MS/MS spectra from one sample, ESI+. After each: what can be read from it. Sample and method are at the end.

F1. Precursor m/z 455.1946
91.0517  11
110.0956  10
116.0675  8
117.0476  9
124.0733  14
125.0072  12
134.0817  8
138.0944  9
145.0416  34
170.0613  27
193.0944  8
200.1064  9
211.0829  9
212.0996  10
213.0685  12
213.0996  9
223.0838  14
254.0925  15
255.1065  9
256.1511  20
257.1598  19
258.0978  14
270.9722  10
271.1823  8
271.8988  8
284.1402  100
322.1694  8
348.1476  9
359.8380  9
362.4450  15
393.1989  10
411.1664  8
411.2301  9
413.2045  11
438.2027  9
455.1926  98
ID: By mass alone: 134.0817 C5H12NO3+, 110.0956 C7H12N+. RT 150 s.

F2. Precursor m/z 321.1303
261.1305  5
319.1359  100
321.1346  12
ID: Tentative composition C15H22NaO6+. Another ion of the same compound would help confirm this. Much of the strong signal is not assigned to this ion. RT 151 s.

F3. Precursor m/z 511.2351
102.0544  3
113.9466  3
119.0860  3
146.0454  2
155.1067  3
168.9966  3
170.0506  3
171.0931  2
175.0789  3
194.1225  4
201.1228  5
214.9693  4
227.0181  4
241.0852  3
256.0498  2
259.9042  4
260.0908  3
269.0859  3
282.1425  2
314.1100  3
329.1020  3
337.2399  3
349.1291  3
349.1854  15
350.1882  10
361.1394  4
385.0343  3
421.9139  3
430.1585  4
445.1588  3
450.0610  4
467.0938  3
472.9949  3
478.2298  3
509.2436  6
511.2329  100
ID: Tentative composition C20H40NaO13+. Another ion of the same compound would help confirm this. RT 152 s.

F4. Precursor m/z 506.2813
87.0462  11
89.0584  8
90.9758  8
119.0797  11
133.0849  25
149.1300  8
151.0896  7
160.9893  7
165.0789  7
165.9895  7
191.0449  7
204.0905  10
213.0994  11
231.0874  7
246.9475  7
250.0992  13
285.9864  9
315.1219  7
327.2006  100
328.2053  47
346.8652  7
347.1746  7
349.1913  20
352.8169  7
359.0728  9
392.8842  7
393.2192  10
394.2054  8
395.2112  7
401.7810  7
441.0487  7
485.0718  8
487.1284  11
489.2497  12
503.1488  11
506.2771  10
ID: Ion C20H44NO13+, likely [M+NH4]+ of C20H40O13; structure open. Class: Organooxygen compounds. A better scan would help confirm this. RT 153 s.
Peak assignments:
- 506.2771: C20H44NO13+ (precursor)
- 394.2054: C17H32NO9+ loss of C3H12O4
- 327.2006: C14H31O8+ loss of C6H13NO5
- 250.0992: C17H14O2+•
- 213.0994: C10H15NO4+•
- 133.0849: C6H13O3+
Candidates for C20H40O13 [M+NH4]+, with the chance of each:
- OCCOCCOCCOCCOCCOCCOCCOC1OC(CO)C(O)C(O)C1O (in silico) 0.16
- none of these 0.84

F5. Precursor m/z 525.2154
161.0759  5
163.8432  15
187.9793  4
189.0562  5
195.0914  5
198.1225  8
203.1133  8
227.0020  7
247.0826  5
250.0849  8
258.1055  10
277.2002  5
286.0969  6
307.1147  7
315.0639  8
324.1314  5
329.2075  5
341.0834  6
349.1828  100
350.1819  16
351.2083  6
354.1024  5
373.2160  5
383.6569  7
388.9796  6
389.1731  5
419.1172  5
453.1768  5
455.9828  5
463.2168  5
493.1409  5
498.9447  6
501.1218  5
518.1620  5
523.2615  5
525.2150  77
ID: Tentative composition C20H38NaO14+. A better scan would help confirm this. RT 154 s.
Peak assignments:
- 525.2150: C20H38NaO14+ (precursor)
- 463.2168: C19H36NaO11+ loss of CH2O3
- 349.1828: C14H30NaO8+ loss of C6H8O6
- 277.2002: C14H29O5+
- 227.0020: C5H7O10+
Candidates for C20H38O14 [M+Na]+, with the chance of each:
- O=C(O)C1OC(OCCOCCOCCOCCOCCOCCOCCO)C(O)C(O)C1O (in silico) 0.10
- none of these 0.90

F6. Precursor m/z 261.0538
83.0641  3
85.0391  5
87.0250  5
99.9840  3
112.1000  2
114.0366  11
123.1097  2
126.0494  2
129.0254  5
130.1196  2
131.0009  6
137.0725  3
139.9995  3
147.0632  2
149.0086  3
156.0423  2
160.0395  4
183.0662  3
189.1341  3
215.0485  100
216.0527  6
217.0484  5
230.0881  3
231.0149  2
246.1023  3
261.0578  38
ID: Neutral losses: CH2O2 to 215.0485. By mass alone: 85.0391 C3H5N2O+. Tentative formulas, best first: C9H13N2O5S+ (40% of fragment height). RT 155 s.

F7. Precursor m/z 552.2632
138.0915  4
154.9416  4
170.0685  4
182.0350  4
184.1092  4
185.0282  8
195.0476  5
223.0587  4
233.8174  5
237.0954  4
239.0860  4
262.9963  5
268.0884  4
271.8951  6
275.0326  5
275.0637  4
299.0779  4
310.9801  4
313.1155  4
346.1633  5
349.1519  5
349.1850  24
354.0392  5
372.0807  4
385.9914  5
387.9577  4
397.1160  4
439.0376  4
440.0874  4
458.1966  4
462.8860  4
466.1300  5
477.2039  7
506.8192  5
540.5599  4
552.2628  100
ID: Neutral losses: C8H13NO5 to 349.1850. By mass alone: 138.0915 C8H12NO+. RT 156 s.

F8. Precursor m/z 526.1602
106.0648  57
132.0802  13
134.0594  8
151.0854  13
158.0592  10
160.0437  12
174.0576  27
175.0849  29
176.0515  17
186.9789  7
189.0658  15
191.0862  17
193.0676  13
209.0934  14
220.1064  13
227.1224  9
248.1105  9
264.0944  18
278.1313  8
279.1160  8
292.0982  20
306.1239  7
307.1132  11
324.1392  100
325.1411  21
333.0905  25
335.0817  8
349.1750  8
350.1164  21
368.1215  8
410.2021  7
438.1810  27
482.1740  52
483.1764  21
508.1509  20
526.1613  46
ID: Tentative composition C21H28N5O9S+. RT 159 s.
Peak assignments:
- 526.1613: C21H28N5O9S+ (precursor)
- 508.1509: C21H26N5O8S+ loss of H2O
- 438.1810: C19H28N5O5S+ loss of C2O4
- 410.2021: C18H28N5O6+ loss of C3O3S
- 349.1750: C18H25N2O5+ loss of C3H3N3O4S
- 279.1160: C14H19N2O2S+
- 278.1313: C14H20N3OS+
- 264.0944: C7H14N5O6+
- 248.1105: C14H18NOS+
- 227.1224: C7H19N2O6+
- 220.1064: C11H14N3O2+
- 193.0676: C11H13OS+
- 191.0862: C15H11+
- 189.0658: C10H9N2O2+
- 176.0515: C10H10NS+
- 175.0849: C8H9N5+•
- 174.0576: C7H12NO2S+
- 158.0592: C10H8NO+
- 151.0854: C8H11N2O+
- 134.0594: C8H8NO+
- 132.0802: C9H10N+
- 106.0648: C7H8N+

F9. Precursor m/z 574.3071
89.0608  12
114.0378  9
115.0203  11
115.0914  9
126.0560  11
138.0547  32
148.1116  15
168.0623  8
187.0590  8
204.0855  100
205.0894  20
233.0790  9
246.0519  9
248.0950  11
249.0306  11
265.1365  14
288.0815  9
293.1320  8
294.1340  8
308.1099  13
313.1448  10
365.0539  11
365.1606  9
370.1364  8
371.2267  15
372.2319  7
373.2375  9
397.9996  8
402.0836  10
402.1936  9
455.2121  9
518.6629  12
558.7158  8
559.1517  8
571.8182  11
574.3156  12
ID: Tentative composition C24H48NO14+. Another ion of the same compound would help confirm this. RT 161 s.
Peak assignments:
- 455.2121: C19H35O12+ loss of C5H13NO2
- 402.1936: C15H32NO11+ loss of C9H16O3
- 371.2267: C16H35O9+
- 294.1340: C15H20NO5+
- 293.1320: C23H17+
- 233.0790: C13H13O4+
- 204.0855: C8H14NO5+
- 187.0590: C8H11O5+
- 148.1116: C10H14N+
- 138.0547: C7H8NO2+

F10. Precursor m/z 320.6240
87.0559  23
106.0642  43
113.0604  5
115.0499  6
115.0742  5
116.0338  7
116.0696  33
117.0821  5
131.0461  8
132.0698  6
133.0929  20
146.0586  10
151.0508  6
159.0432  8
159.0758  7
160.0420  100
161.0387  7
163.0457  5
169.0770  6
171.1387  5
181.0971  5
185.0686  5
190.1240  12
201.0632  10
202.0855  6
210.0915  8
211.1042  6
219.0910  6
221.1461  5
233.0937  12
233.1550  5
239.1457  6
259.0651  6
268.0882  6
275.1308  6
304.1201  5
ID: By mass alone: 116.0696 C5H10NO2+, 116.0338 C4H6NO3+, 115.0499 C4H7N2O2+, 113.0604 C6H9O2+, 106.0642 C7H8N+, 87.0559 C3H7N2O+. RT 162 s.

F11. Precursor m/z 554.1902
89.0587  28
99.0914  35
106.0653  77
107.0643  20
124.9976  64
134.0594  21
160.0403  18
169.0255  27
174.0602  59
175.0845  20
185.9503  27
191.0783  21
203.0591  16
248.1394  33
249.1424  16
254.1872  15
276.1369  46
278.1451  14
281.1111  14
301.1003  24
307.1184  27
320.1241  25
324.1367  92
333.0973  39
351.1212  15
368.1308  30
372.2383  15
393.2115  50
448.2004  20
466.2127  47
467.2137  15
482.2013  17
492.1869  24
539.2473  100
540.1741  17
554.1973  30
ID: Ion C23H32N5O9S+, likely [M+H]+ of C23H31N5O9S; structure open. A better scan would help confirm this. RT 162 s.
Peak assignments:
- 540.1741: C22H30N5O9S+ loss of CH2
- 482.2013: C21H30N4O9+•
- 466.2127: C21H32N5O5S+ loss of C2O4
- 393.2115: C19H29N4O5+ loss of C4H3NO4S
- 372.2383: C20H30N5O2+ loss of C3H2O7S
- 368.1308: C21H22NO3S+ loss of C2H10N4O6
- 324.1367: C15H22N3O3S+
- 278.1451: C9H20N5O5+
- 248.1394: C13H18N3O2+
- 134.0594: C8H8NO+
- 124.9976: C4HN2O3+
- 107.0643: C3H11N2S+
- 106.0653: C7H8N+
- 99.0914: C5H11N2+
- 89.0587: C4H9O2+
Candidates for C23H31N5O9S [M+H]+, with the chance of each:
- CCN(CCNC(=O)NC(C(=O)NC(C(=O)O)C1NC(C(=O)O)C(C)(C)S1)c1ccccc1)C(=O)C(=O)O 0.20
- none of these 0.80

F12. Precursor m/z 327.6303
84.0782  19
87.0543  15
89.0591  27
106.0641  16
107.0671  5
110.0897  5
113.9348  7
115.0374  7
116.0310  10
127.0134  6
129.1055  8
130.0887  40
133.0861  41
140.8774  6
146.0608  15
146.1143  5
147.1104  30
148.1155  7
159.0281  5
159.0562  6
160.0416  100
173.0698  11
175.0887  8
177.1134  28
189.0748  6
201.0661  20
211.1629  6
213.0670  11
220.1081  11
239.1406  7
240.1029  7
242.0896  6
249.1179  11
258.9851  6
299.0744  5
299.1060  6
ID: By mass alone: 106.0641 C7H8N+, 89.0591 C4H9O2+, 87.0543 C3H7N2O+. RT 162 s.

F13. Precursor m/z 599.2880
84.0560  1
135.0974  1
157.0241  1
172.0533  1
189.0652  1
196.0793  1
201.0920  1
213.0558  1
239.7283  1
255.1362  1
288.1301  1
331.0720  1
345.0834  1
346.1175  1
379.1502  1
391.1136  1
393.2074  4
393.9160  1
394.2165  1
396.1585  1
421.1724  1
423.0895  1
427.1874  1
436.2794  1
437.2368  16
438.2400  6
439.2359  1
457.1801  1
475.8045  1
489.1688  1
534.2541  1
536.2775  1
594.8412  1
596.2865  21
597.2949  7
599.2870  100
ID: Tentative composition C24H48NaO15+. Another ion of the same compound would help confirm this. RT 163 s.

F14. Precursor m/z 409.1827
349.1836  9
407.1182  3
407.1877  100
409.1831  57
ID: Tentative composition C16H34KO9+. Another ion of the same compound would help confirm this. Much of the strong signal is not assigned to this ion. RT 166 s.

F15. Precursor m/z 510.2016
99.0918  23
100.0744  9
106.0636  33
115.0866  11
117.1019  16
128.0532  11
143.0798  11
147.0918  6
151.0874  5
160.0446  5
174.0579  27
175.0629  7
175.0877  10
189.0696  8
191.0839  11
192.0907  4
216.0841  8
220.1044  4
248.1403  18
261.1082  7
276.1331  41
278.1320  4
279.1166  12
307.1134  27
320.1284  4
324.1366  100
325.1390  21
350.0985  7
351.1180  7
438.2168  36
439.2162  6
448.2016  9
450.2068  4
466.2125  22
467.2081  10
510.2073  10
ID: Tentative composition C22H32N5O7S+. RT 168 s.
Peak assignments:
- 466.2125: C21H32N5O5S+ loss of CO2
- 448.2016: C21H30N5O4S+ loss of CH2O3
- 439.2162: C20H31N4O7+ loss of C2HNS
- 438.2168: C20H32N5O4S+ loss of C2O3
- 351.1180: C16H19N2O7+ loss of C6H13N3S
- 350.0985: C15H16N3O7+ loss of C7H16N2S
- 324.1366: C15H22N3O3S+ loss of C7H10N2O4
- 276.1331: C14H18N3O3+
- 261.1082: C10H17N2O6+
- 216.0841: C13H14NS+
- 174.0579: C7H12NO2S+
- 147.0918: C9H11N2+
- 128.0532: C6H10NS+
- 117.1019: C5H13N2O+
- 115.0866: C5H11N2O+
- 99.0918: C5H11N2+

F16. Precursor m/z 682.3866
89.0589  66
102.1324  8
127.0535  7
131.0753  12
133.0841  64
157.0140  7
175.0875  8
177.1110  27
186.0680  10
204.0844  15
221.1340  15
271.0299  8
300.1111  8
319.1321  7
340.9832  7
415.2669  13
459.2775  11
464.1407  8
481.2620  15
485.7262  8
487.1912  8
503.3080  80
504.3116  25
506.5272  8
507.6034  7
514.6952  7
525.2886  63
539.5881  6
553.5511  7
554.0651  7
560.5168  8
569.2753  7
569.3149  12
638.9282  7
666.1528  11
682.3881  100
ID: Ion formula C28H60NO17+; adduct and structure open. A better scan would help confirm this. RT 173 s.

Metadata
Sample origin: Homo sapiens
Acquired on: maXis
Study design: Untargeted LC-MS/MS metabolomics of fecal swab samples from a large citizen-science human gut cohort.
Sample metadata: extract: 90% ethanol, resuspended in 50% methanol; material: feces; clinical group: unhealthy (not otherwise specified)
Data set: AmericanGut3K dataset
Accession: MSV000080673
